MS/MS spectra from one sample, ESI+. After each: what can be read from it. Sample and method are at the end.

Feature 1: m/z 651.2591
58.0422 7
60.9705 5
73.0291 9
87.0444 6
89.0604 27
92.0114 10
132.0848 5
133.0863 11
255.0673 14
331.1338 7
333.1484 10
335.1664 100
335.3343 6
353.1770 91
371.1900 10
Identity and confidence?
By mass alone: 133.0863 C6H13O3+, 89.0604 C4H9O2+, 87.0444 C4H7O2+, 73.0291 C3H5O2+. Possible markers: 89.0604 (polyethylene glycol unit). Observed at 2018 s.

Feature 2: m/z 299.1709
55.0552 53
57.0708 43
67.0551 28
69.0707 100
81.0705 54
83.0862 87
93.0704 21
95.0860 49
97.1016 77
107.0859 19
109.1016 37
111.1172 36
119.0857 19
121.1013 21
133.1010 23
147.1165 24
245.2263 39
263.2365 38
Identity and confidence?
By mass alone: 97.1016 C7H13+, 95.0860 C7H11+, 93.0704 C7H9+, 83.0862 C6H11+, 81.0705 C6H9+. Observed at 2019 s.

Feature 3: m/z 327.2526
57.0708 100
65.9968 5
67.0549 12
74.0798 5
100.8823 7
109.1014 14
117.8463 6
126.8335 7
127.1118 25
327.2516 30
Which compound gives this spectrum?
Fragment formulas: 127.1118 C8H15O+, 57.0708 C4H9+. Ion formula probably C19H35O4+. Observed at 2019 s.

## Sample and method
MS platform: Q Exactive
Method: iterative inclusion list acquisition
Material: sewage sludge
Data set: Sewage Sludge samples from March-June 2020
